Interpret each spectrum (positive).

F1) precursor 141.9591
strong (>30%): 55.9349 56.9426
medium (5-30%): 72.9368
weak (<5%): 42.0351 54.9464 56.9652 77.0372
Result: Likely inorganic or metal-containing ion. It comes off at 1.2 min.

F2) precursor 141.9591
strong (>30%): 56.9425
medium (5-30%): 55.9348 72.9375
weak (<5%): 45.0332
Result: Likely inorganic or metal-containing ion. It comes off at 1.6 min.

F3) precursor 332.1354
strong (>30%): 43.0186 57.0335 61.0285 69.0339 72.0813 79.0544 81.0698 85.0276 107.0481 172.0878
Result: Best ion formula, uncertain: C14H22NO8+. It comes off at 2.2 min.
Peaks: 172.0878: C12H12O+•; 85.0276: C4H5O2+; 81.0698: C6H9+; 79.0544: C6H7+; 69.0339: C4H5O+; 61.0285: C2H5O2+; 57.0335: C3H5O+; 43.0186: C2H3O+

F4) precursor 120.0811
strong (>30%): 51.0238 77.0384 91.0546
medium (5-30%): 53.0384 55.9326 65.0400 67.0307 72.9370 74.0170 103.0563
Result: Ion formula C8H10N+; adduct and structure open. This scan alone may not settle the call. It comes off at 2.0 min.
Peaks: 91.0546: C7H7+ (loss of CH3N); 77.0384: C6H5+ (loss of C2H5N); 53.0384: C4H5+ (loss of C4H5N); 51.0238: C4H3+ (loss of C4H7N)

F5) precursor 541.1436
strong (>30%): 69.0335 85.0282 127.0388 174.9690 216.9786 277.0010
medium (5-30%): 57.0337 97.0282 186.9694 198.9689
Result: Ranked ion formulas (unconfirmed): C21H33O12S2+ (100% of fragment height). If right, neutral C21H32O12S2, [M+H]+. Assuming C21H33O12S2+: fragments: 277.0010 C9H9O8S+, 174.9690 C5H3O5S+, 127.0388 C6H7O3+, 97.0282 C5H5O2+, 85.0282 C4H5O2+, 69.0335 C4H5O+, 57.0337 C3H5O+. It comes off at 0.9 min.

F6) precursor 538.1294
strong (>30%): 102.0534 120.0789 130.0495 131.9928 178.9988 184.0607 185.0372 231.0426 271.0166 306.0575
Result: By mass alone: 130.0495 C5H8NO3+. It comes off at 2.1 min.

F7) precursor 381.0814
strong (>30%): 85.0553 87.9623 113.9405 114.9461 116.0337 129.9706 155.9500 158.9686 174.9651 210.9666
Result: Likely inorganic or metal-containing ion. It comes off at 1.2 min.

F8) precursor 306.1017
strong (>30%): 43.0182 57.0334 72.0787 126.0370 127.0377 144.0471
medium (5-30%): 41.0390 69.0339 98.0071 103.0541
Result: Ion C12H20NO6S+, likely [M+H]+ of C12H19NO6S; structure open. This scan alone may not settle the call. It comes off at 2.1 min.
Possible structures for C12H19NO6S [M+H]+ (probability): 17% Cc1ncsc1CCOC1OC(CO)C(O)C(O)C1O (in silico); 3% Cc1csc(CCOC2OC(CO)C(O)C(O)C2O)n1; 80% something else
Peaks: 144.0471: C6H10NOS+; 126.0370: C6H8NS+; 103.0541: C8H7+; 69.0339: C4H5O+; 57.0334: C3H5O+; 43.0182: C2H3O+; 41.0390: C3H5+

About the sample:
Study design: Pooled quality control sample made from 199 apple fruit samples was analysed by data-dependent iterative MS/MS to support metabolite annotation. Runs differ only in collision energy (20 eV or 40 eV) with five injections each.
This injection: method: positive ESI, C18, iterative data-dependent MS/MS, collision energy 40 eV; run type: pooled QC
Title: Apple Fruit Methanolic Extraction of Metabolites - Data Dependent LC-MSMS
Keywords: apple, methanol, fruit, food, metabolomics
